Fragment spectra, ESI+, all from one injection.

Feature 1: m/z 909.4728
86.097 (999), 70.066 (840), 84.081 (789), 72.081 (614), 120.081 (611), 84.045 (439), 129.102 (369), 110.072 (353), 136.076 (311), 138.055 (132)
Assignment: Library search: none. Formula: undetermined. Fragments with one fitting formula: 86.097 C5H12N+, 84.081 C5H10N+, 70.066 C4H8N+. Commonly read as 86.097 (leucine or isoleucine immonium), 84.081 (lysine or pipecolate immonium), 70.066 (proline immonium), though other structures fit. Retention time: 164 s.

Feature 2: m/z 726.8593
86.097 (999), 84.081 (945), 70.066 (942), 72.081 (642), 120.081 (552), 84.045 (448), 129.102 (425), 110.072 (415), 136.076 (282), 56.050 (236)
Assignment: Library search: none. Formula: undetermined. Fragments with one fitting formula: 86.097 C5H12N+, 84.081 C5H10N+, 70.066 C4H8N+. Commonly read as 86.097 (leucine or isoleucine immonium), 84.081 (lysine or pipecolate immonium), 70.066 (proline immonium), though other structures fit. Retention time: 164 s.

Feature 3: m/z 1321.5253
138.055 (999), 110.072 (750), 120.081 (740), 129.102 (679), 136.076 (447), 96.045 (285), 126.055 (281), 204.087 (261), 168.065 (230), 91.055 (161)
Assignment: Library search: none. Formula: undetermined. Fragments with one fitting formula: 138.055 C7H8NO2+, 120.081 C8H10N+, 110.072 C5H8N3+. Commonly read as 120.081 (phenylalanine immonium), 110.072 (histidine immonium), though other structures fit. Retention time: 165 s.

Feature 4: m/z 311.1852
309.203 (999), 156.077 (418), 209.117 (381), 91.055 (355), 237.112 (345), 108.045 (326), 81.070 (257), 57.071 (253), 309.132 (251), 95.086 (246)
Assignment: Tentative composition C17H27O5+. (p = 0.80). Retention time: 165 s.

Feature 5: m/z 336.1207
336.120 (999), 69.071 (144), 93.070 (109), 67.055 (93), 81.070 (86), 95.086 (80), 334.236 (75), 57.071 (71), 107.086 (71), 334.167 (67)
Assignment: [M+Na]+ of C18H19NO4, probably Coumarin 314, CCOC(=O)c1cc2cc3c4c(c2oc1=O)CCCN4CCC3. This ion alone may not settle the call. (p = 0.73). Retention time: 165 s.

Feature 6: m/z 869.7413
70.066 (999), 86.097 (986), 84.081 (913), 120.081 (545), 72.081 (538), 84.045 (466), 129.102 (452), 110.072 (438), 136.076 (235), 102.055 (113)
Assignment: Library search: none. Formula: undetermined. Fragments with one fitting formula: 86.097 C5H12N+, 84.081 C5H10N+, 70.066 C4H8N+. Commonly read as 86.097 (leucine or isoleucine immonium), 84.081 (lysine or pipecolate immonium), 70.066 (proline immonium), though other structures fit. Retention time: 166 s.

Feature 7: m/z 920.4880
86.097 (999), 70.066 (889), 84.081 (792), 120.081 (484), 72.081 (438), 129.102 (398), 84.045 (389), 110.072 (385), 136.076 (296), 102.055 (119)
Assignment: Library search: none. Formula: undetermined. Fragments with one fitting formula: 86.097 C5H12N+, 84.081 C5H10N+, 70.066 C4H8N+. Commonly read as 86.097 (leucine or isoleucine immonium), 84.081 (lysine or pipecolate immonium), 70.066 (proline immonium), though other structures fit. Retention time: 169 s.

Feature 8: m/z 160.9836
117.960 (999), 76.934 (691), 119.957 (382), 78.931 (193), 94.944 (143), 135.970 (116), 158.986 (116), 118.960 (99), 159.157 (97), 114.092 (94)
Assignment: Reads as inorganic or metal-containing ion. (p = 0.80). Retention time: 173 s.

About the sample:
Instrument: Q Exactive
Run type: blank
Method: C8 column, positive mode, Q Exactive
Study: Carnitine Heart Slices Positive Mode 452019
